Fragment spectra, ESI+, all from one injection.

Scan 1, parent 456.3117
456.3140 (100, precursor), 438.3048 (20), 145.1030 (6), 144.9511 (5), 105.0703 (6, C8H9+), 95.0857 (7, C7H11+), 84.0810 (32, C5H10N+), 81.0703 (6, C6H9+)
Annotation?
Tentative composition C28H42NO4+. A better scan would help confirm this. RT = 3.8 min.
Chance of each structure for C28H41NO4 [M+H]+: CC=C(C)C=C(C)C(O)C(C)C=C(C)C=CCC(C)=CCc1[nH]c(OC)c(OC)c(=O)c1C: 0.14 | something else: 0.86

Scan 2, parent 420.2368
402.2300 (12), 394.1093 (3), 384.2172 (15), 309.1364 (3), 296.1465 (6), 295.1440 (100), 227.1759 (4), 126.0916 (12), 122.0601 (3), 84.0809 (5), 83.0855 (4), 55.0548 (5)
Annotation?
Precursor loses 2 H2O to 384.2172. By mass alone: 126.0916 C7H12NO+, 84.0809 C5H10N+. RT = 3.8 min

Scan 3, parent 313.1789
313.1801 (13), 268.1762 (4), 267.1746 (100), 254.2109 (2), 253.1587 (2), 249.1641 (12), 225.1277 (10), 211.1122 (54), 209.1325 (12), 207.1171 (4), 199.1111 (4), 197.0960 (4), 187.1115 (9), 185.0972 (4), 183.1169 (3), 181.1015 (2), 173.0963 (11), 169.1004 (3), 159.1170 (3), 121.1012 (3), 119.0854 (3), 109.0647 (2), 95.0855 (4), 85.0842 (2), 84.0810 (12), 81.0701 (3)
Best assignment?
Precursor loses CH2O2 to 267.1746, CH2O2 + H2O to 249.1641. By mass alone: 84.0810 C5H10N+. RT = 3.8 min

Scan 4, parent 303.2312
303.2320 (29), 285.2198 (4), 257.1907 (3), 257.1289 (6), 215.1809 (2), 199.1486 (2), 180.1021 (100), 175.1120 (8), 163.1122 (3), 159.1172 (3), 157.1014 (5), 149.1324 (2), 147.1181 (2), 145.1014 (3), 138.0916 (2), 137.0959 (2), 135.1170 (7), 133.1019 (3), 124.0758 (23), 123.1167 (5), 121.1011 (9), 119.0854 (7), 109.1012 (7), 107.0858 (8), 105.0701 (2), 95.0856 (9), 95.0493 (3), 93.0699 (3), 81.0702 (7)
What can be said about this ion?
Tentative composition C20H31O2+. A better scan would help confirm this. Much of the strong signal is not assigned to this ion. RT = 3.9 min

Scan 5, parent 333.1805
320.0716 (3), 315.1944 (11), 302.1621 (16, C17H22N2O3+•), 301.1537 (26), 269.1909 (3), 260.1516 (4), 257.1911 (5), 257.1653 (100, C16H21N2O+ (C2H4O3 lost)), 245.1282 (6, C14H17N2O2+ (C4H8O2 lost)), 239.9772 (3), 159.0795 (3), 147.0814 (4), 133.1015 (4), 131.0846 (4), 124.8673 (3), 121.1014 (5, C9H13+), 119.0857 (4), 107.0858 (12, C8H11+), 105.0699 (4), 95.0854 (3), 95.0491 (5, C6H7O+), 81.0703 (5, C6H9+), 79.1152 (3), 79.0547 (3), 55.0547 (3), 50.0011 (2)
Best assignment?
C18H25N2O4+; most likely C18H24N2O4 as [M+H]+. No structure assigned. RT = 3.9 min

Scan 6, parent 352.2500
352.2491 (100, precursor), 335.2374 (8), 317.2278 (2), 311.1986 (2), 308.2219 (11, C18H30NO3+ (C2H4O lost)), 290.2116 (10, C18H28NO2+ (C2H6O2 lost)), 271.1675 (2), 253.1592 (2, C18H21O+ (C2H13NO3 lost)), 244.7366 (1), 235.1485 (3, C18H19+ (C2H15NO4 lost)), 227.1438 (2), 225.1642 (2, C17H21+ (C3H13NO4 lost)), 211.1483 (6), 209.1332 (3), 206.0813 (2), 197.1319 (3), 187.1118 (2, C13H15O+ (C7H19NO3 lost)), 185.1342 (2), 183.1179 (2, C14H15+ (C6H19NO4 lost)), 173.1324 (2, C13H17+ (C7H17NO4 lost)), 169.1014 (3, C13H13+ (C7H21NO4 lost)), 162.0912 (3, C10H12NO+ (C10H22O3 lost)), 159.1169 (6, C12H15+ (C8H19NO4 lost)), 157.1016 (7, C12H13+ (C8H21NO4 lost)), 147.1174 (2, C11H15+), 145.1012 (2, C11H13+), 133.1014 (3, C10H13+), 131.0857 (1, C10H11+), 121.1005 (1, C9H13+), 119.0852 (2, C9H11+), 107.0857 (2, C8H11+), 105.0705 (4, C8H9+), 95.0856 (5, C7H11+), 93.0699 (2, C7H9+), 81.0700 (5, C6H9+), 67.0547 (3, C5H7+)
What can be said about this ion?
Tentative composition C20H34NO4+. RT = 3.9 min

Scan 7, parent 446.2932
279.2321 (5, C18H31O2+ (C5H13NO3S lost)), 201.9246 (2), 154.0604 (2), 151.1119 (2), 150.0585 (94, C5H12NO2S+), 136.0622 (11), 135.0810 (2), 133.1015 (3), 133.0318 (52, C5H9O2S+), 124.9085 (2), 124.0757 (4), 121.1009 (3), 118.0863 (100, C5H12NO2+), 113.0965 (3), 107.0858 (3), 104.0528 (43, C4H10NS+), 102.0550 (23, C4H8NO2+), 95.0856 (15, C7H11+), 91.0547 (3), 81.0702 (5, C6H9+), 79.0544 (3), 72.0902 (2), 69.0704 (3), 67.0547 (3), 56.0500 (15, C3H6N+)
Annotation?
C23H44NO5S+; most likely C23H43NO5S as [M+H]+. No structure assigned. Class: Carboxylic acids and derivatives. A better scan would help confirm this. RT = 3.9 min

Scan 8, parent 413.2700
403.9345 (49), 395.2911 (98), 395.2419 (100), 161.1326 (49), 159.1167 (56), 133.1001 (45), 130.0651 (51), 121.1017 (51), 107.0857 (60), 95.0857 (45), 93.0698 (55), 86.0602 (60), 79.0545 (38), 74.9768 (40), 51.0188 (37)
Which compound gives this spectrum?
Tentative composition C26H37O4+. A better scan would help confirm this. RT = 4.0 min

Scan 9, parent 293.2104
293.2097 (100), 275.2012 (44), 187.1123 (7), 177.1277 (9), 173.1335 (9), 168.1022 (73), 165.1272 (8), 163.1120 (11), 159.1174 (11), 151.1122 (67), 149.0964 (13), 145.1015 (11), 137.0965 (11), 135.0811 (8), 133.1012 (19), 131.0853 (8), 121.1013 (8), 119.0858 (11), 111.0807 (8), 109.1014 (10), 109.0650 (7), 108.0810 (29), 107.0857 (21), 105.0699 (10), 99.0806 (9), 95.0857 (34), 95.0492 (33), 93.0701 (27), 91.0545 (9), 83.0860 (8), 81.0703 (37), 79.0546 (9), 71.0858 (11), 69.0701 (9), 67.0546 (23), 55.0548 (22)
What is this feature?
Precursor loses H2O to 275.2012. By mass alone: 163.1120 C11H15O+, 159.1174 C12H15+, 151.1122 C10H15O+, 149.0964 C10H13O+, 145.1015 C11H13+, 137.0965 C9H13O+, 135.0811 C9H11O+, 133.1012 C10H13+, 131.0853 C10H11+, 121.1013 C9H13+, 119.0858 C9H11+, 111.0807 C7H11O+, 109.1014 C8H13+, 109.0650 C7H9O+, 107.0857 C8H11+, 105.0699 C8H9+, 99.0806 C6H11O+, 95.0857 C7H11+, 95.0492 C6H7O+, 93.0701 C7H9+, 91.0545 C7H7+, 83.0860 C6H11+, 81.0703 C6H9+, 79.0546 C6H7+, 71.0858 C5H11+, 69.0701 C5H9+, 67.0546 C5H7+, 55.0548 C4H7+. RT = 4.0 min

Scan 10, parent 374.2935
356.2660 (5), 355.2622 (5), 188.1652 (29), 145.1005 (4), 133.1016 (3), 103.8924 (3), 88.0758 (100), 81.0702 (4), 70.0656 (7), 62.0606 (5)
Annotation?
By mass alone: 88.0758 C4H10NO+, 70.0656 C4H8N+, 62.0606 C2H8NO+. RT = 4.0 min

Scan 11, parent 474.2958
474.2953 (100, precursor), 428.2899 (8, C23H39N3NaO3+ (CH2O2 lost)), 282.3233 (4), 205.9106 (4), 162.1134 (5, C7H16NO3+), 158.1725 (4), 156.0772 (26, C6H10N3O2+), 147.1170 (6, C11H15+), 133.1010 (6, C10H13+), 121.1011 (4, C9H13+), 119.0858 (6, C9H11+), 110.0715 (76, C5H8N3+), 108.0895 (4), 107.0860 (6, C8H11+), 105.0700 (6, C8H9+), 95.0858 (7, C7H11+), 95.0607 (17, C5H7N2+), 93.0700 (6, C7H9+), 83.0856 (5, C6H11+), 81.0703 (4, C6H9+), 69.0705 (4, C5H9+), 67.0548 (4, C5H7+)
What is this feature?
Tentative composition C24H41N3NaO5+. This ion alone may not settle the call. RT = 4.0 min

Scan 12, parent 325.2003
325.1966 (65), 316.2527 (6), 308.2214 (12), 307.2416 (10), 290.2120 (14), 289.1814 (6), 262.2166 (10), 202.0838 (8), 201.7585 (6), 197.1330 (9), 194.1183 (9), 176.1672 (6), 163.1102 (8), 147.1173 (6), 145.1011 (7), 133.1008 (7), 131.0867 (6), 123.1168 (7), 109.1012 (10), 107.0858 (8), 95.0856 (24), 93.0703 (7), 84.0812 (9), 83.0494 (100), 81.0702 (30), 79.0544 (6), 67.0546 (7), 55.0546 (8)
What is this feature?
By mass alone: 147.1173 C11H15+, 145.1011 C11H13+, 133.1008 C10H13+, 123.1168 C9H15+, 109.1012 C8H13+, 107.0858 C8H11+, 95.0856 C7H11+, 93.0703 C7H9+, 84.0812 C5H10N+, 83.0494 C5H7O+, 81.0702 C6H9+, 79.0544 C6H7+, 67.0546 C5H7+, 55.0546 C4H7+. Candidate ion formulas, none certain: C18H29O5+ (69% of fragment height). RT = 4.0 min

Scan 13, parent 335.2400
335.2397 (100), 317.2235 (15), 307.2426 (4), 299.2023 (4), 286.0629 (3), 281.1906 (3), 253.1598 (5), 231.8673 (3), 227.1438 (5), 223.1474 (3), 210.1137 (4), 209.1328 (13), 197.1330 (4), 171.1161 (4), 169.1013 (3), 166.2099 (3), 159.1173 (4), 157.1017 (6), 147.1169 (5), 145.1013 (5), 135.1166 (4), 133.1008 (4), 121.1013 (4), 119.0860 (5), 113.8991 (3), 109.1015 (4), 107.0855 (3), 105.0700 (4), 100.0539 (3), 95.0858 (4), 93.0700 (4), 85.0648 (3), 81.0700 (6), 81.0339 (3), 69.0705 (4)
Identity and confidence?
By mass alone: 159.1173 C12H15+, 147.1169 C11H15+, 145.1013 C11H13+, 135.1166 C10H15+, 133.1008 C10H13+, 121.1013 C9H13+, 119.0860 C9H11+, 109.1015 C8H13+, 107.0855 C8H11+, 105.0700 C8H9+, 95.0858 C7H11+, 93.0700 C7H9+, 85.0648 C5H9O+, 81.0700 C6H9+, 81.0339 C5H5O+, 69.0705 C5H9+. RT = 4.1 min

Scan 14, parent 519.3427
519.3447 (100, precursor), 501.3322 (58, C29H45N2O5+ (H2O lost)), 483.3216 (44, C29H43N2O4+ (2 H2O lost)), 465.3116 (29, C29H41N2O3+ (3 H2O lost)), 395.2558 (8, C21H35N2O5+ (C8H12O lost)), 388.2857 (8, C24H38NO3+ (C5H9NO3 lost)), 377.3924 (7), 246.1874 (9), 231.9681 (7), 206.0909 (9), 156.0775 (8), 148.0039 (73), 137.0706 (8, C7H9N2O+)
Best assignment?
Tentative composition C29H47N2O6+. RT = 4.1 min

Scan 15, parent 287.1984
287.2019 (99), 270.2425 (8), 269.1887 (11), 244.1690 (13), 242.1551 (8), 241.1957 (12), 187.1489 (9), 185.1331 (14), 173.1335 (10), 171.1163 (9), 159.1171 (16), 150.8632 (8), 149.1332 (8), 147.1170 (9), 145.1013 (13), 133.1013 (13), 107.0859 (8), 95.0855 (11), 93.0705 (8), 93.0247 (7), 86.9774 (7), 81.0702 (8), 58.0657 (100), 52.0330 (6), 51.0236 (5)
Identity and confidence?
Precursor loses H2O to 269.1887. By mass alone: 149.1332 C11H17+, 147.1170 C11H15+, 133.1013 C10H13+, 107.0859 C8H11+, 95.0855 C7H11+, 93.0705 C7H9+, 81.0702 C6H9+, 58.0657 C3H8N+, 51.0236 C4H3+. RT = 4.1 min

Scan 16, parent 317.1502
299.1993 (14), 285.1230 (87, C16H17N2O3+ (CH4O lost)), 271.2068 (11), 257.1283 (100, C15H17N2O2+ (C2H4O2 lost)), 253.1952 (34), 243.2102 (16), 229.1342 (11, C14H17N2O+ (C3H4O3 lost)), 215.1435 (15, C15H19O+ (C2H2N2O3 lost)), 197.1330 (10, C15H17+ (C2H4N2O4 lost)), 183.1167 (9, C14H15+ (C3H6N2O4 lost)), 177.0904 (9, C11H13O2+ (C6H8N2O2 lost)), 175.1124 (9, C12H15O+ (C5H6N2O3 lost)), 171.1164 (7, C13H15+ (C4H6N2O4 lost)), 165.0912 (11, C10H13O2+ (C7H8N2O2 lost)), 161.1328 (7, C12H17+ (C5H4N2O4 lost)), 161.0961 (7, C11H13O+ (C6H8N2O3 lost)), 159.1171 (11, C12H15+ (C5H6N2O4 lost)), 147.1172 (12, C11H15+ (C6H6N2O4 lost)), 147.0813 (8, C10H11O+ (C7H10N2O3 lost)), 145.0233 (7), 133.1011 (11, C10H13+ (C7H8N2O4 lost)), 131.0853 (7, C10H11+ (C7H10N2O4 lost)), 123.1168 (10, C9H15+ (C8H6N2O4 lost)), 121.1011 (12, C9H13+ (C8H8N2O4 lost)), 119.0853 (7, C9H11+ (C8H10N2O4 lost)), 118.9494 (7), 109.1011 (9, C8H13+), 109.0648 (12, C7H9O+), 107.0858 (10, C8H11+), 105.0695 (10, C8H9+), 95.0855 (15, C7H11+), 93.0698 (14, C7H9+), 81.0702 (10, C6H9+), 69.0703 (7, C5H9+), 54.0828 (6)
Annotation?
Tentative composition C17H21N2O4+. RT = 4.1 min

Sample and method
Sample origin: Mus musculus
Acquired on: Q Exactive
This injection: social defeat: SHC; time: day 62; strain: C57BL/6N; treatment: heat-killed Mycobacterium vaccae immunization (vs vehicle); method: C18 reverse phase, positive mode, Q Exactive; material: feces; setting: chronic disruption of rhythms; latitude and longitude as deposited: 40.10 N, 107.25 W
Dataset: ONR Primary - Stool
Keywords: GNPS, stool, sleep, metabolomics
Repository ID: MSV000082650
